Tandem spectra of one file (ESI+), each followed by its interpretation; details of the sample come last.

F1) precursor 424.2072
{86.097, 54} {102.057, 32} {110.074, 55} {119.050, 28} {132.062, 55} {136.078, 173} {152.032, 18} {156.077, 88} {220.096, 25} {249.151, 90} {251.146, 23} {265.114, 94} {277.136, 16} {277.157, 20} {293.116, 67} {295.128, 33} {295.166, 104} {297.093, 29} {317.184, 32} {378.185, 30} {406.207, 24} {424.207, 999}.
Likely formula C20H29N3O7 ([M+H]+, ion C20H30N3O7+). Likely class: Carboxylic acids and derivatives. This scan alone may not settle the call. Retention 562 s.
Annotated peaks: 86.097: C5H12N+ | 119.050: C8H7O+ | 156.077: C6H10N3O2+ | 220.096: C12H14NO3+ | 249.151: C18H19N+• | 277.157: C15H21N2O3+ | 295.128: C14H19N2O5+ | 295.166: C15H23N2O4+ | 424.207: C20H30N3O7+ (precursor)

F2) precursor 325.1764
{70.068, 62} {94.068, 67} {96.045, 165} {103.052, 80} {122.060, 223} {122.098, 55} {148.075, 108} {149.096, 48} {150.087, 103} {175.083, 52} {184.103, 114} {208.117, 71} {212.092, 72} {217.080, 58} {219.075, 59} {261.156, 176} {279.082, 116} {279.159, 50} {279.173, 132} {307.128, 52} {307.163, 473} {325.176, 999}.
Neutral losses: CH2O2 to 279.173, C8H13NO5 to 122.098. Small ions: 96.045 C5H6NO+. Retention 563 s.

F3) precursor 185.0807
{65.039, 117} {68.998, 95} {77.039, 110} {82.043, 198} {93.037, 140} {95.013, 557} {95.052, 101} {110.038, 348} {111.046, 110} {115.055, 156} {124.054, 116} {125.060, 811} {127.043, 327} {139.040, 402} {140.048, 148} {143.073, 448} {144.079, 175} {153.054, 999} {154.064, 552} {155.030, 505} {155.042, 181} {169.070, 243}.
Tentatively 3,4,5-Trimethoxyphenol, COc1cc(O)cc(OC)c1OC (C9H12O4, [M+H]+). Retention 559 s.
Possible structures for C9H12O4 [M+H]+ (probability): 3,4,5-Trimethoxyphenol, COc1cc(O)cc(OC)c1OC (0.56) | 2,4,5-trimethoxyphenol, COc1cc(OC)c(OC)cc1O (0.06) | 2-(dimethoxymethyl)-6-methylidenepyran-4-ol, C=C1C=C(O)C=C(C(OC)OC)O1 (0.05) | 2,3,5-trimethoxyphenol, COc1cc(O)c(OC)c(OC)c1 (0.03) | something else (0.30)
Annotated peaks: 65.039: C5H5+ | 68.998: C3HO2+ | 77.039: C6H5+ | 95.013: C5H3O2+ | 125.060: C7H9O2+ | 139.040: C7H7O3+ | 153.054: C8H9O3+ | 154.064: C8H10O3+•

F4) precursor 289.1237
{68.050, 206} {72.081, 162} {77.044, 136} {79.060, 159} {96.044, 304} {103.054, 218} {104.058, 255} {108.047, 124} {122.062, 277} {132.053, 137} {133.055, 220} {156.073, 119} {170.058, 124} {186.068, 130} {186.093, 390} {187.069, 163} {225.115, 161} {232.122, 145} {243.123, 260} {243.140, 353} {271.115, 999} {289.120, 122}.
Neutral losses: H2O to 271.115. Small ions: 103.054 C8H7+, 72.081 C4H10N+, 68.050 C4H6N+. Retention 563 s.

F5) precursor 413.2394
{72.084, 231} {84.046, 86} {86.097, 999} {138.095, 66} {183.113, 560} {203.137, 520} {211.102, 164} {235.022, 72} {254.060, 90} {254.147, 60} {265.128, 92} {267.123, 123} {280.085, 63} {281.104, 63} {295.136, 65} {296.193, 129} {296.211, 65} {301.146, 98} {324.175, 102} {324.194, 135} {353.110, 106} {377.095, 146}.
Best ion formula, uncertain: C19H33N4O6+. Retention 559 s.
Annotated peaks: 86.097: C5H12N+ | 183.113: C9H15N2O2+ | 265.128: C12H17N4O3+ | 267.123: C14H19O5+ | 281.104: C14H17O6+

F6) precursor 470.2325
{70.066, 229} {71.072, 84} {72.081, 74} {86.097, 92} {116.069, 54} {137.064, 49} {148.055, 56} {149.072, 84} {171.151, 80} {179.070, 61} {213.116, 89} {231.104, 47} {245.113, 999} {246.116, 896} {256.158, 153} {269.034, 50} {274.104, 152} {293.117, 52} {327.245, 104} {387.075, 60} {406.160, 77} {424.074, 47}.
Likely formula C21H32N4O8 ([M+H]+, ion C21H33N4O8+). The selected precursor is its M+1 isotope peak. Retention 557 s.

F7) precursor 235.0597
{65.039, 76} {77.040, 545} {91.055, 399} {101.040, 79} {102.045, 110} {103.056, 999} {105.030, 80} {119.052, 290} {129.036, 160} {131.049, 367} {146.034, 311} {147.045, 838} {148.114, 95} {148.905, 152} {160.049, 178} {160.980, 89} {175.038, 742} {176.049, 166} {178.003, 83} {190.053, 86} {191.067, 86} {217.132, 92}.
Best ion formula, uncertain: C12H11O5+. The call may need more than this one scan. Retention 561 s.

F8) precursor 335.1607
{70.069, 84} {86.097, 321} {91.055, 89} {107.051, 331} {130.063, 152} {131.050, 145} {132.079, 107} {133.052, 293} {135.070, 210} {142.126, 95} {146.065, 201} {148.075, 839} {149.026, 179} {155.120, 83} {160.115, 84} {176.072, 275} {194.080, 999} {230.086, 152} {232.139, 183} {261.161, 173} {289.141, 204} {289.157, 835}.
Neutral losses: CH2O2 to 289.157, C2H2O3 to 261.161. Small ions: 91.055 C7H7+, 86.097 C5H12N+. Often a marker: 86.097 (leucine or isoleucine immonium); isomers are possible. Retention 562 s.

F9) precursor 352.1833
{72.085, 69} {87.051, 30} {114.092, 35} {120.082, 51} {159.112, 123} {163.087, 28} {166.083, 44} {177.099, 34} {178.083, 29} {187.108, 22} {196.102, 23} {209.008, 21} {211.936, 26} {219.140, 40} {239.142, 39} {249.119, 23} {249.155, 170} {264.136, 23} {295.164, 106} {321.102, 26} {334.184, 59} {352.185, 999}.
Small ions: 120.082 C8H10N+, 114.092 C6H12NO+. Often a marker: 120.082 (phenylalanine immonium); isomers are possible. Retention 559 s.

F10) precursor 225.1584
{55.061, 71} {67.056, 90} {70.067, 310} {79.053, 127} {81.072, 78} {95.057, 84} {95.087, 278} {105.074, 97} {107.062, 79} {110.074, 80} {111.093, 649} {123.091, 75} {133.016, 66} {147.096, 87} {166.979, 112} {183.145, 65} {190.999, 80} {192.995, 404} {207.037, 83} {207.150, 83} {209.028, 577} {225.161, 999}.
Small ions: 123.091 C7H11N2+. Retention 561 s.

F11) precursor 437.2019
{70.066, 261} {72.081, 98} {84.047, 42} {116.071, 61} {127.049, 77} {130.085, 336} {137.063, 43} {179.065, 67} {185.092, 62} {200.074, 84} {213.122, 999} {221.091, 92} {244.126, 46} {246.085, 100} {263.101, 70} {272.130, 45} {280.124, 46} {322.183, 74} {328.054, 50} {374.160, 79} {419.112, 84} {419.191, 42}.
Small ions: 116.071 C5H10NO2+, 72.081 C4H10N+, 70.066 C4H8N+. Often a marker: 70.066 (proline immonium); isomers are possible. Retention 560 s.

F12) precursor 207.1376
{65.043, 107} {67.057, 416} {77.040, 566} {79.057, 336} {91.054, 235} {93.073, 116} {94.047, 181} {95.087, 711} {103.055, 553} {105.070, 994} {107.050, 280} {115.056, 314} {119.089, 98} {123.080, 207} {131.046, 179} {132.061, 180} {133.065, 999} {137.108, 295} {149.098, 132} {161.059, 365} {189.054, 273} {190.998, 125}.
The ion is C13H19O2+. This scan alone may not settle the call. Some main peaks are unassigned, so the spectrum may be mixed. Retention 558 s.

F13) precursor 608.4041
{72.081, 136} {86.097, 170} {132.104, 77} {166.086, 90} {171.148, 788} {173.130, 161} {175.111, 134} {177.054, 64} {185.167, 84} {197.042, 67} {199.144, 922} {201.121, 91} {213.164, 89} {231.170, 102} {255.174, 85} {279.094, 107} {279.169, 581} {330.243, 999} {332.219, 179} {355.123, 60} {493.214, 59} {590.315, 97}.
Best ion formula, uncertain: C31H54N5O7+. Retention 555 s.
Annotated peaks: 72.081: C4H10N+ | 86.097: C5H12N+ | 166.086: C9H12NO2+ | 175.111: C12H15O+ | 199.144: C10H19N2O2+ | 213.164: C16H21+ | 231.170: C11H23N2O3+ | 255.174: C18H23O+ | 330.243: C21H32NO2+ | 332.219: C15H30N3O5+ | 355.123: C14H19N4O7+

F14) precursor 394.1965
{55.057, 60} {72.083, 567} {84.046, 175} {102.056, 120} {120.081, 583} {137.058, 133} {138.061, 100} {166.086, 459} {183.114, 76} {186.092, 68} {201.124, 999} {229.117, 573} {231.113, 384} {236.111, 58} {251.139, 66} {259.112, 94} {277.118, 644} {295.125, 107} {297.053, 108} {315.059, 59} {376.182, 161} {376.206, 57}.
Tentatively Val-Glu-Phe, CC(C)C(N)C(=O)NC(CCC(=O)O)C(=O)NC(Cc1ccccc1)C(=O)O or a related isomer (C19H27N3O6, [M+H]+). Likely class: Carboxylic acids and derivatives. Retention 553 s.
Possible structures for C19H27N3O6 [M+H]+ (probability): Val-Glu-Phe, CC(C)C(N)C(=O)NC(CCC(=O)O)C(=O)NC(Cc1ccccc1)C(=O)O (0.67) | something else (0.33)
Annotated peaks: 84.046: C4H6NO+ | 102.056: C4H8NO2+ | 120.081: C8H10N+ | 137.058: C6H7N3O+• | 166.086: C9H12NO2+ | 183.114: C9H15N2O2+ | 186.092: C12H12NO+ | 201.124: C9H17N2O3+ | 231.113: C13H15N2O2+ | 251.139: C13H19N2O3+ | 277.118: C14H17N2O4+

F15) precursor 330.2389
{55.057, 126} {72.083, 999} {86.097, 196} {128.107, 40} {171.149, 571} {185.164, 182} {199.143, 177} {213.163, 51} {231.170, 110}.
The ion is C16H32N3O4+. Retention 556 s.
Annotated peaks: 86.097: C5H12N+ | 128.107: C7H14NO+ | 171.149: C9H19N2O+ | 185.164: C10H21N2O+ | 199.143: C10H19N2O2+ | 231.170: C11H23N2O3+

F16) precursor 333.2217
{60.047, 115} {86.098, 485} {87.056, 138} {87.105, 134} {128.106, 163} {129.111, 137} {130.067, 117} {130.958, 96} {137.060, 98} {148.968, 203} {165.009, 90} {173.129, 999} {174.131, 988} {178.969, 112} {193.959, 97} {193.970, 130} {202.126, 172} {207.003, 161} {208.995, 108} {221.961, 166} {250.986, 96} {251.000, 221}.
Best ion formula, uncertain: C15H30N3O5+. The selected precursor is its M+1 isotope peak. Retention 561 s.

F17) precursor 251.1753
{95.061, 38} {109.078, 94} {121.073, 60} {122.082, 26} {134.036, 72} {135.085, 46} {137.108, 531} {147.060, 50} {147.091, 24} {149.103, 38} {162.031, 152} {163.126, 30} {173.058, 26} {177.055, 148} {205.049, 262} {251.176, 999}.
Best ion formula, uncertain: C14H23N2O2+. Retention 558 s.

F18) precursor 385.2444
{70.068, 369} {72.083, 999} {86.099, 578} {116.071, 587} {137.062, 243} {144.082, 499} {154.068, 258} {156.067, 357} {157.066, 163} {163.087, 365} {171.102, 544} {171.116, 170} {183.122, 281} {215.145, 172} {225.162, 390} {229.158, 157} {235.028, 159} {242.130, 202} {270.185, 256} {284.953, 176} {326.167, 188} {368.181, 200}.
Small ions: 156.067 C7H10NO3+, 144.082 C10H10N+, 116.071 C5H10NO2+. Retention 557 s.

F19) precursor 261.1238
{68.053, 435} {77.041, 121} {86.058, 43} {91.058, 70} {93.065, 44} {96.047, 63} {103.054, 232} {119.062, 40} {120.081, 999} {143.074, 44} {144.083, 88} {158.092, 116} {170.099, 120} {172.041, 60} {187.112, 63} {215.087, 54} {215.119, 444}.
Neutral losses: CH2O2 to 215.119. Small ions: 120.081 C8H10N+, 103.054 C8H7+. Often a marker: 120.081 (phenylalanine immonium); isomers are possible. Retention 556 s.

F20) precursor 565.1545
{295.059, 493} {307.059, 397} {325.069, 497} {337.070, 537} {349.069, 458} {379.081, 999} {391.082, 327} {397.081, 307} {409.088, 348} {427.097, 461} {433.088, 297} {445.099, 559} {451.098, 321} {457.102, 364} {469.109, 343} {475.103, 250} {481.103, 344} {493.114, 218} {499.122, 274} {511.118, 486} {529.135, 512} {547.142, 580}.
The ion is C26H29O14+. This scan alone may not settle the call. Retention 560 s.

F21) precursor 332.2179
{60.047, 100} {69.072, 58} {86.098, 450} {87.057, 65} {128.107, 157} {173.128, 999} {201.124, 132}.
Tentatively Ser-Ile-Leu, CCC(C)C(NC(=O)C(N)CO)C(=O)NC(CC(C)C)C(=O)O or a related isomer (C15H29N3O5, [M+H]+). Retention 558 s.
Possible structures for C15H29N3O5 [M+H]+ (probability): Ser-Ile-Ile, CCC(C)C(NC(=O)C(NC(=O)C(N)CO)C(C)CC)C(=O)O (0.16) | Ser-Ile-Leu, CCC(C)C(NC(=O)C(N)CO)C(=O)NC(CC(C)C)C(=O)O (0.10) | Ser-Leu-Leu, CC(C)CC(NC(=O)C(CC(C)C)NC(=O)C(N)CO)C(=O)O (0.04) | Ser-Leu-Ile, CCC(C)C(NC(=O)C(CC(C)C)NC(=O)C(N)CO)C(=O)O (0.04) | something else (0.66)
Annotated peaks: 128.107: C7H14NO+ | 173.128: C8H17N2O2+ | 201.124: C9H17N2O3+

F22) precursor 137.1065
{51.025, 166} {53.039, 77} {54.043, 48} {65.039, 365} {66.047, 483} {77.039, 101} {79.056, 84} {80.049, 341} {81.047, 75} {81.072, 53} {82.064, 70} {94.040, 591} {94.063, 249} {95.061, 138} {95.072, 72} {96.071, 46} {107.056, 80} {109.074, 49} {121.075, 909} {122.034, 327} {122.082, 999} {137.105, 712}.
Neutral losses: C3H6 to 95.061. Small ions: 122.082 C4H12NO3+, 95.061 C5H7N2+, 80.049 C5H6N+, 77.039 C6H5+, 65.039 C5H5+, 53.039 C4H5+. Retention 556 s.

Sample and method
Source given for the study: vinegar
Instrument: Agilent 5977B,  TripleTOF5600
Material: commercial vinegar
Title: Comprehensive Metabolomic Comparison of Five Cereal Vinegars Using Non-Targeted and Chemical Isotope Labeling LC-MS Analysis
